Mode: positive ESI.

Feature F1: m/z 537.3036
89.0620 7%
117.0874 7%
133.0875 16% <C6H13O3+>
177.1134 9% <C8H17O4+>
250.0305 6%
311.2565 9% <C17H36NaO3+>
327.2085 7%
342.2149 6%
353.1990 6% <C16H33O6S+>
421.2379 7%
457.2073 6%
457.3512 100% <C24H50NaO6+ (loss of SO3)>
458.3576 33%
461.3643 6%
504.3440 7%
523.4150 8%
534.3212 6%
535.3264 14%
Interpretation: Ion formula probably C24H50NaO9S+. This ion alone may not settle the call. Eluted at 7.1 min.

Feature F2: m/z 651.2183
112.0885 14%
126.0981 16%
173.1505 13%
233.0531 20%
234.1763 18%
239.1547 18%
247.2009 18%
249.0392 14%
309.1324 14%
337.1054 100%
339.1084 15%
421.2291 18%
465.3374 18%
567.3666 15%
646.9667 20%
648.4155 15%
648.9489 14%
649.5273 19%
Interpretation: Unknown. Eluted at 8.8 min.

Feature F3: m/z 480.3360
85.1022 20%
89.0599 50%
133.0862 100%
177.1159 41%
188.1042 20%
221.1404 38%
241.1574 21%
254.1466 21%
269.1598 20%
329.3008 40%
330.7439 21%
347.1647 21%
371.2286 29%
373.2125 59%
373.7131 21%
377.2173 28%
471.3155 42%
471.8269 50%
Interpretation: Fragments with one fitting formula: 89.0599 C4H9O2+, 85.1022 C6H13+. Eluted at 7.1 min.

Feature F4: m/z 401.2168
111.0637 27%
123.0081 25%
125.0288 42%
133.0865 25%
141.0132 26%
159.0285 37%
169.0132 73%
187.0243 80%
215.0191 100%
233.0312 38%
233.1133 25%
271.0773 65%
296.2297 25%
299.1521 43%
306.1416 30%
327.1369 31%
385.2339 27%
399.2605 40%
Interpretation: Ion formula probably C20H33O8+. Eluted at 6.3 min.

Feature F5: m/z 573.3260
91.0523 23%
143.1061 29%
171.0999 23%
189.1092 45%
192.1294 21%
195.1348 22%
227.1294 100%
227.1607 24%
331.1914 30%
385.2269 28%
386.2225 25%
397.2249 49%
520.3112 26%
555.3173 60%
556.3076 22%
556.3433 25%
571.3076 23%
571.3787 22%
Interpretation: Mass differences fit H2O to 555.3173. Eluted at 5.3 min.

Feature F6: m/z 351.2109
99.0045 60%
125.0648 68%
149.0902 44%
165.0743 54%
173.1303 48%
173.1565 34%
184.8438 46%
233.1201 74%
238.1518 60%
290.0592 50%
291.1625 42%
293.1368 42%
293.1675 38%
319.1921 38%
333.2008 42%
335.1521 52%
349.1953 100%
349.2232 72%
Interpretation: Mass differences fit H2O to 333.2008. Fragments with one fitting formula: 149.0902 C5H13N2O3+. Eluted at 9.5 min.

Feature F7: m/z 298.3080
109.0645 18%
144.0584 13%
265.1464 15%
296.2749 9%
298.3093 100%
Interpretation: Ion formula probably C19H40NO+. A better scan would help confirm this. Eluted at 8.3 min.

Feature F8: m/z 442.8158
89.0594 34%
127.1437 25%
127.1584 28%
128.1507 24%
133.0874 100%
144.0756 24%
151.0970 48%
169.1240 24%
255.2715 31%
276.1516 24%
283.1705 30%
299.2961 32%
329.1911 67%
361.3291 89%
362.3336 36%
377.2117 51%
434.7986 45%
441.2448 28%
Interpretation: Fragments with one fitting formula: 89.0594 C4H9O2+. Eluted at 7.5 min.

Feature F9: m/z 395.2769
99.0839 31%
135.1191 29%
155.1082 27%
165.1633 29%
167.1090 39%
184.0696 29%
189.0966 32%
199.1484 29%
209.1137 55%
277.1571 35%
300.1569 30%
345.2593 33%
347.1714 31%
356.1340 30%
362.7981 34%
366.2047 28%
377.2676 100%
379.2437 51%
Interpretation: Ion formula probably C23H39O5+. A better scan would help confirm this. Some main peaks are unassigned, so the spectrum may be mixed. Eluted at 4.7 min.

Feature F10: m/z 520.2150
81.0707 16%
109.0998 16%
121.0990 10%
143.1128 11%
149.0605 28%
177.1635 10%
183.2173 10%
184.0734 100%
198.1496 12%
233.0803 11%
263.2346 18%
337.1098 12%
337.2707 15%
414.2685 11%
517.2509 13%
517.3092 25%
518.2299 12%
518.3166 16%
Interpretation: Fragments with one fitting formula: 81.0707 C6H9+. Eluted at 5.6 min.

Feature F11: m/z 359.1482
105.0312 15%
139.0728 8%
149.0350 10%
149.0585 100% <C9H9O2+>
149.8737 8%
150.0493 9%
150.0658 11%
163.0662 9%
193.0882 11% <C11H13O3+>
201.1498 15%
211.1355 9% <C12H19O3+>
212.1350 9%
213.1252 10% <C15H17O+>
241.2156 9%
261.1303 9%
275.2044 9%
341.2560 13%
343.2475 20%
Interpretation: Tentatively Triethylene glycol dibenzoate, O=C(OCCOCCOCCOC(=O)c1ccccc1)c1ccccc1 (C20H22O6, [M+H]+). Eluted at 5.4 min.
Chance of each structure for C20H22O6 [M+H]+: Triethylene glycol dibenzoate, O=C(OCCOCCOCCOC(=O)c1ccccc1)c1ccccc1 54%; none of these 46%

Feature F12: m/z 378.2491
129.0163 62%
131.0269 12%
139.0028 22%
145.1094 14%
151.1467 11% <C11H19+>
185.0799 100% <C9H13O4+>
185.1060 12%
186.0882 11%
251.1264 12%
259.1082 21%
259.1529 75% <C13H23O5+>
260.1582 34%
359.2263 11%
360.8852 13%
361.1803 13%
361.2243 35% <C18H33O7+ (loss of NH3)>
362.2183 11% <C17H32NO7+ (loss of CH4)>
363.3201 12%
Interpretation: Tentatively Tributyl citrate, CCCCOC(=O)CC(O)(CC(=O)OCCCC)C(=O)OCCCC (C18H32O7, [M+NH4]+). Eluted at 6.3 min.
Chance of each structure for C18H32O7 [M+NH4]+: Tributyl citrate, CCCCOC(=O)CC(O)(CC(=O)OCCCC)C(=O)OCCCC 56%; tris(2-methylpropyl) 2-hydroxypropane-1,2,3-tricarboxylate, CC(C)COC(=O)CC(O)(CC(=O)OCC(C)C)C(=O)OCC(C)C 12%; CCCCOC(=O)CC(O)(CC(=O)OCC(C)C)C(=O)OCCCC 8%; 5-hexoxy-3-hexoxycarbonyl-3-hydroxy-5-oxopentanoic acid, CCCCCCOC(=O)CC(O)(CC(=O)O)C(=O)OCCCCCC 6%; CCCCOC(=O)CC(O)(CC(=O)OCC(C)C)C(=O)OCC(C)C 5%; none of these 13%

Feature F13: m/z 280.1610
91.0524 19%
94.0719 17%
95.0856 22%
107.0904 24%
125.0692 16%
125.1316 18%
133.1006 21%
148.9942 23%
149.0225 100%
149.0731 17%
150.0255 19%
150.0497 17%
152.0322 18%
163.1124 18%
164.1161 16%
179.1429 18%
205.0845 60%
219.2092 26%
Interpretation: Ion formula C16H23O4+; adduct and structure open. The selected precursor is its M+1 isotope peak. Eluted at 6.3 min.

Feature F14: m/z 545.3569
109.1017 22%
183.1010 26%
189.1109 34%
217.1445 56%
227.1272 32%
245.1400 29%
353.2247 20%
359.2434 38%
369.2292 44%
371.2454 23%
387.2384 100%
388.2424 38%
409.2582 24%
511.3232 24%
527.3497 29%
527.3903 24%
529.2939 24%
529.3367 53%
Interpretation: Mass differences fit H2O to 527.3497. Eluted at 5.0 min.

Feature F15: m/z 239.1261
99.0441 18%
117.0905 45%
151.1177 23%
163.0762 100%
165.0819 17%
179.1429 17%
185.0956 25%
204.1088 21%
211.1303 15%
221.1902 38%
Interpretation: Mass differences fit CO to 211.1303, 3 H2O to 185.0956. Eluted at 6.5 min.

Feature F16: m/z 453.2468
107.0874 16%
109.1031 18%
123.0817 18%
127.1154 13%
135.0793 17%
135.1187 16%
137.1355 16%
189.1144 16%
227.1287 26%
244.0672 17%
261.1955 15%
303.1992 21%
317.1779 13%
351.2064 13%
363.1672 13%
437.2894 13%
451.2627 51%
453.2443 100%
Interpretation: The ion at 227.1287 would be the monomer if this is a proton-bound dimer. Fragments with one fitting formula: 135.1187 C10H15+, 109.1031 C8H13+, 107.0874 C8H11+. Eluted at 4.7 min.

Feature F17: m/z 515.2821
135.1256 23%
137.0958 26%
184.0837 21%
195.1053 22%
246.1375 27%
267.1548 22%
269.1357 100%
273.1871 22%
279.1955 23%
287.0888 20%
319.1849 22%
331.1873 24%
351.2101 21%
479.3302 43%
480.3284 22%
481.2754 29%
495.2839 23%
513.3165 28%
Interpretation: Ion formula probably C24H44NaO10+. This ion alone may not settle the call. Eluted at 4.8 min.

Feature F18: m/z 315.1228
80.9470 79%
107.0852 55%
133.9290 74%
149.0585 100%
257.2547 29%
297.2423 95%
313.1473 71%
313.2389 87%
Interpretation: Ion formula probably C18H19O5+. This ion alone may not settle the call. Eluted at 9.1 min.

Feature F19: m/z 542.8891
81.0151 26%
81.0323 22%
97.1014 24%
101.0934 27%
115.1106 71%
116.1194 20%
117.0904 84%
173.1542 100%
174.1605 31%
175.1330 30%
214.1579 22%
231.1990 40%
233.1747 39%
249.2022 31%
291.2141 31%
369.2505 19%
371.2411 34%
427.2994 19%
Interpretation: Fragments with one fitting formula: 116.1194 C5H14N3+, 97.1014 C7H13+. Eluted at 8.4 min.

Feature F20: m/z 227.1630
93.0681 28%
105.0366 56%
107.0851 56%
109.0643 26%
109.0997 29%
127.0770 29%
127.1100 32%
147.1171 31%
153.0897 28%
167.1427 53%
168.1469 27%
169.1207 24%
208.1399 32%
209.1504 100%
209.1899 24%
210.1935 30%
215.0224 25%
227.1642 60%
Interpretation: Ion formula probably C13H23O3+. A better scan would help confirm this. Eluted at 5.4 min.

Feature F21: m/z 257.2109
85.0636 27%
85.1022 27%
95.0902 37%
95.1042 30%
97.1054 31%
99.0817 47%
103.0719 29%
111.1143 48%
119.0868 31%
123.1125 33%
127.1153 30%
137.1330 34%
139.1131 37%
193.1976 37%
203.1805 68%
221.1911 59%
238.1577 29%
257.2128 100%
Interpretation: Ion formula probably C15H29O3+. Some main peaks are unassigned, so the spectrum may be mixed. Eluted at 5.6 min.

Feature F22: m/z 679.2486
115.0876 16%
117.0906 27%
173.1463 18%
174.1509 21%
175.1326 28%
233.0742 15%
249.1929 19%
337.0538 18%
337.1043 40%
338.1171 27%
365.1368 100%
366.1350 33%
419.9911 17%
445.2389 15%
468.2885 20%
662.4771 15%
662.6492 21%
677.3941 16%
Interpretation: Fragments with one fitting formula: 174.1509 C9H20NO2+, 115.0876 C5H11N2O+. Eluted at 9.3 min.

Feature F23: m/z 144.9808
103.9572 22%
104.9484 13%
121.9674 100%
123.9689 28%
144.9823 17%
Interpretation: Likely inorganic or metal-containing ion. A better scan would help confirm this. Eluted at 8.7 min.

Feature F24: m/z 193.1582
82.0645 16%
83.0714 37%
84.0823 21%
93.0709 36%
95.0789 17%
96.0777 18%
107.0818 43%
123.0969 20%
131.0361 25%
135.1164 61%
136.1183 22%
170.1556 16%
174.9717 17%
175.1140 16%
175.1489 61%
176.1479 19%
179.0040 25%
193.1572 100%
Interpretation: Mass differences fit H2O to 175.1489. Fragments with one fitting formula: 93.0709 C7H9+. Eluted at 4.7 min.

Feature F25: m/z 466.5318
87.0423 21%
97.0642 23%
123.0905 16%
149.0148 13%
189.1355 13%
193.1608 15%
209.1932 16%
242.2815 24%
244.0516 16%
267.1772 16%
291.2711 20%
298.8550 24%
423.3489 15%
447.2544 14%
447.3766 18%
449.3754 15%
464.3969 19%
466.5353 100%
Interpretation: Ion formula probably C32H68N+. A better scan would help confirm this. Some main peaks are unassigned, so the spectrum may be mixed. Eluted at 8.2 min.

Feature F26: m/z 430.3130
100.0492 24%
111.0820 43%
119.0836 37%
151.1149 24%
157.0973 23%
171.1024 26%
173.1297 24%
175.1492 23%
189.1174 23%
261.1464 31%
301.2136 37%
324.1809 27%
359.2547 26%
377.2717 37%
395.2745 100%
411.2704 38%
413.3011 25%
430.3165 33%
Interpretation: Mass differences fit H2O + NH3 to 395.2745. Eluted at 4.7 min.

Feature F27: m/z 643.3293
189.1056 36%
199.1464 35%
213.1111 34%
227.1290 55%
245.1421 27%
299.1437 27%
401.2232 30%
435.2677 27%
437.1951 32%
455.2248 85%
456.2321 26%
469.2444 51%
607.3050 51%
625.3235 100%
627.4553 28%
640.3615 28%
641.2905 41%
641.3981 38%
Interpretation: Mass differences fit H2O to 625.3235, 2 H2O to 607.3050. Eluted at 5.2 min.

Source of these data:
Sample origin: Homo sapiens
Instrument: maXis
Preparation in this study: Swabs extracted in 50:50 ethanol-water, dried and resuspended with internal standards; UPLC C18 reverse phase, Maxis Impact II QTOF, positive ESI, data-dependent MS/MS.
This injection: time: Week 12; material: skin swab, lower back; clinical group: healthy; method: reverse phase C18, positive ESI, Maxis Impact II
Title: Lululemon clothes study
Repository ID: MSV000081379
